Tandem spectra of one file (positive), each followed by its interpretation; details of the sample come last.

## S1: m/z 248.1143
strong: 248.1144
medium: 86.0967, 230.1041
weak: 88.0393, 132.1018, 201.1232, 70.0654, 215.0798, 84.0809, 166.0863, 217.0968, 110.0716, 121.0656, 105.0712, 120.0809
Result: Tentatively Methionylproline, CSCCC(N)C(=O)N1CCCC1C(=O)O or a related isomer (C10H18N2O3S, [M+H]+). What was isolated is the M+1 isotope of that ion. Retention 0.7 min.

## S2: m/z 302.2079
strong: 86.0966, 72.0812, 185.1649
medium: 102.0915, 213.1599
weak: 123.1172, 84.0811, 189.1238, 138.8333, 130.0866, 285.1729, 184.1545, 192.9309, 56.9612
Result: Tentatively Ile-Val-Ala, CCC(C)C(N)C(=O)NC(C(=O)NC(C)C(=O)O)C(C)C or a related isomer (C14H27N3O4, [M+H]+). Retention 0.7 min.
Fragment ions: 72.0812 C4H10N+; 84.0811 C5H10N+; 86.0966 C5H12N+; 102.0915 C5H12NO+; 123.1172 C9H15+; 185.1649 C10H21N2O+; 189.1238 C8H17N2O3+; 213.1599 C11H21N2O2+ (C3H7NO2 lost)
Possible structures for C14H27N3O4 [M+H]+ (probability): Ile-Val-Ala, CCC(C)C(N)C(=O)NC(C(=O)NC(C)C(=O)O)C(C)C: 0.24; Val-Ile-Ala, CCC(C)C(NC(=O)C(N)C(C)C)C(=O)NC(C)C(=O)O: 0.04; Leu-Val-Ala, CC(C)CC(N)C(=O)NC(C(=O)NC(C)C(=O)O)C(C)C: 0.03; something else: 0.69

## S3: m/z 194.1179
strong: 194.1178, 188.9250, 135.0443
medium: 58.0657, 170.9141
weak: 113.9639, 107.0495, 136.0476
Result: The ion is C11H16NO2+. Retention 0.8 min.

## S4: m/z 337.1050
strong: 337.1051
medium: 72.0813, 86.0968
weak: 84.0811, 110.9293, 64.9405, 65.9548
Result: Small ions: 86.0968 C5H12N+, 84.0811 C5H10N+, 72.0813 C4H10N+. Possible markers: 86.0968 (leucine or isoleucine immonium), 84.0811 (lysine or pipecolate immonium). No confident formula. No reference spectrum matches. Retention 1.0 min.

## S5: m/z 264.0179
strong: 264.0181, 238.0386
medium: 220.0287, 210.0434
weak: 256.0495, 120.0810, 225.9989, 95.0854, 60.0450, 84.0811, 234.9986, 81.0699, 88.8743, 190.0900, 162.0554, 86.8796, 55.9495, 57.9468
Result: Neutral losses: CO2 to 220.0287. Small ions: 81.0699 C6H9+, 60.0450 C2H6NO+. No confident formula. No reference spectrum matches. Retention 1.5 min.

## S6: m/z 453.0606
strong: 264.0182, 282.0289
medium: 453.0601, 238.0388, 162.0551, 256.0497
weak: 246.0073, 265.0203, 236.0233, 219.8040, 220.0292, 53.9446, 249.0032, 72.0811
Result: Formula candidates: C18H17N2O10S+, score 0.14. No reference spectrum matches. Retention 1.5 min.

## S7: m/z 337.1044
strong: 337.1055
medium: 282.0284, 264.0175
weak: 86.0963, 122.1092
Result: Best ion formula, uncertain: C15H18N3O4S+. What was isolated is the M+1 isotope of that ion. Retention 1.5 min.

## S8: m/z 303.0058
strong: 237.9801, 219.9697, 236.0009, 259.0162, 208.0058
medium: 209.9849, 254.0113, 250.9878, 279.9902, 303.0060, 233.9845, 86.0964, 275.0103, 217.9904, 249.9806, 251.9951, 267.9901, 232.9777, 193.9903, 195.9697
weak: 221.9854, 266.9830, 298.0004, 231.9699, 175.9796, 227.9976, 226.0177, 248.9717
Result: Likely iron adduct ion: FeC12H11N2O4+. Retention 1.6 min.

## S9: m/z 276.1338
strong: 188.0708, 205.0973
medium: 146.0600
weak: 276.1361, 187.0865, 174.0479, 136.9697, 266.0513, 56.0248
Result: [M+H]+ of C14H17N3O3; probably Alanyl-tryptophan, CC(N)C(=O)NC(Cc1c[nH]c2ccccc12)C(=O)O or a near isomer. Likely class: Carboxylic acids and derivatives. Retention 1.6 min.
Fragment ions: 146.0600 C9H8NO+; 187.0865 C11H11N2O+ (C3H7NO2 lost); 188.0708 C11H10NO2+ (C3H8N2O lost); 205.0973 C11H13N2O2+ (C3H5NO lost); 276.1361 C14H18N3O3+ (precursor)
Possible structures for C14H17N3O3 [M+H]+ (probability): Alanyl-tryptophan, CC(N)C(=O)NC(Cc1c[nH]c2ccccc12)C(=O)O: 0.72; something else: 0.28

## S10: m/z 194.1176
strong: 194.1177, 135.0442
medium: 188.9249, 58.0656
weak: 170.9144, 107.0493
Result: Tentatively (4-carboxyphenyl)methyl-trimethylazanium, C[N+](C)(C)Cc1ccc(C(=O)O)cc1 or a related isomer (C11H16NO2, [M]+). Likely class: Benzene and substituted derivatives. Retention 1.8 min.
Fragment ions: 58.0656 C3H8N+; 107.0493 C7H7O+ (C4H9NO lost); 135.0442 C8H7O2+ (C3H9N lost); 194.1177 C11H16NO2+ (precursor)
Possible structures for C11H16NO2 [M]+ (probability): (4-carboxyphenyl)methyl-trimethylazanium, C[N+](C)(C)Cc1ccc(C(=O)O)cc1: 0.43; (3-carboxyphenyl)methyl-trimethylazanium, C[N+](C)(C)Cc1cccc(C(=O)O)c1: 0.03; something else: 0.54

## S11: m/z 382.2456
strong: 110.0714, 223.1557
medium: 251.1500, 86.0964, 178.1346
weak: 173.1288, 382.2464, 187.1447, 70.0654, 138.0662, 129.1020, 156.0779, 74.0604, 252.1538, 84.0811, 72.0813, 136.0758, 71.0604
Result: Tentatively CCC(C)C(NC(=O)C(NC(=O)C(N)Cc1cnc[nH]1)C(C)CC)C(=O)O or a related isomer (C18H31N5O4, [M+H]+). Likely class: Polypeptides. Retention 2.0 min.
Fragment ions: 70.0654 C4H8N+; 74.0604 C3H8NO+; 84.0811 C5H10N+; 86.0964 C5H12N+; 110.0714 C5H8N3+; 129.1020 C6H13N2O+; 138.0662 C6H8N3O+; 156.0779 C6H10N3O2+; 173.1288 C8H17N2O2+; 178.1346 C10H16N3+; 187.1447 C9H19N2O2+; 223.1557 C11H19N4O+; 251.1500 C12H19N4O2+; 382.2464 C18H32N5O4+ (precursor)
Possible structures for C18H31N5O4 [M+H]+ (probability): CC(C)CC(NC(=O)C(CC(C)C)NC(=O)C(N)Cc1cnc[nH]1)C(=O)O: 0.16; CCC(C)C(NC(=O)C(CC(C)C)NC(=O)C(N)Cc1cnc[nH]1)C(=O)O: 0.08; CCC(C)C(NC(=O)C(NC(=O)C(N)Cc1cnc[nH]1)C(C)CC)C(=O)O: 0.08; CCC(C)C(NC(=O)C(N)Cc1cnc[nH]1)C(=O)NC(CC(C)C)C(=O)O: 0.06; something else: 0.62

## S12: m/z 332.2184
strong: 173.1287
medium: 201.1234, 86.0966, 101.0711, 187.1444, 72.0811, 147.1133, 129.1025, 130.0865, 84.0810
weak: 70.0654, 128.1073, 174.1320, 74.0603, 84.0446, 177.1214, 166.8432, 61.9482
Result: C15H30N3O5+; most likely C15H29N3O5 as [M+H]+. No structure assigned. Retention 2.0 min.
Fragment ions: 70.0654 C4H8N+; 72.0811 C4H10N+; 84.0810 C5H10N+; 86.0966 C5H12N+; 101.0711 C4H9N2O+; 128.1073 C7H14NO+; 129.1025 C6H13N2O+; 130.0865 C6H12NO2+; 147.1133 C6H15N2O2+; 173.1287 C8H17N2O2+; 187.1444 C9H19N2O2+; 201.1234 C9H17N2O3+
Possible structures for C15H29N3O5 [M+H]+ (probability): Thr-Val-Leu, CC(C)CC(NC(=O)C(NC(=O)C(N)C(C)O)C(C)C)C(=O)O: 0.20; Thr-Val-Ile, CCC(C)C(NC(=O)C(NC(=O)C(N)C(C)O)C(C)C)C(=O)O: 0.14; something else: 0.66

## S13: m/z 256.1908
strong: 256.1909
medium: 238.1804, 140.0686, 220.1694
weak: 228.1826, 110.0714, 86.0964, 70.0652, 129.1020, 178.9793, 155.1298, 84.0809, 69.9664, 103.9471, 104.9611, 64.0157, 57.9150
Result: Best ion formula, uncertain: C14H26NO3+. Retention 2.0 min.
Fragment ions: 70.0652 C4H8N+; 84.0809 C5H10N+; 86.0964 C5H12N+; 220.1694 C14H22NO+ (2 H2O lost); 238.1804 C14H24NO2+ (H2O lost); 256.1909 C14H26NO3+ (precursor)

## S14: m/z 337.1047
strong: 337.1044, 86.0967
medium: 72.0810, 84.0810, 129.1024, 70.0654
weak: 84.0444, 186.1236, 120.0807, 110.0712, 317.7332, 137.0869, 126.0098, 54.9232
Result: Small ions: 129.1024 C6H13N2O+, 120.0807 C8H10N+, 110.0712 C5H8N3+, 86.0967 C5H12N+, 84.0810 C5H10N+, 84.0444 C4H6NO+, 72.0810 C4H10N+, 70.0654 C4H8N+. Possible markers: 86.0967 (leucine or isoleucine immonium), 84.0810 (lysine or pipecolate immonium), 84.0444 (glutamate or glutamine fragment). No confident formula. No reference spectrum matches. Retention 2.1 min.

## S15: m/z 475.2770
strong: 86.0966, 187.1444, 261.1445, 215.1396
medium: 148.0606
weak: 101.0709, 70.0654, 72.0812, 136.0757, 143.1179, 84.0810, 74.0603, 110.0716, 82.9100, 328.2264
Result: Best ion formula, uncertain: C21H39N4O8+. Retention 2.2 min.
Fragment ions: 70.0654 C4H8N+; 72.0812 C4H10N+; 86.0966 C5H12N+; 101.0709 C4H9N2O+; 148.0606 C5H10NO4+; 187.1444 C9H19N2O2+; 215.1396 C10H19N2O3+; 261.1445 C11H21N2O5+

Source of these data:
Organism or sample type: Mus musculus
Mass spectrometer: Q Exactive
This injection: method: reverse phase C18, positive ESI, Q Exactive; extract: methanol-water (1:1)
Dataset: ABX 3D Mouse Plates 1-16
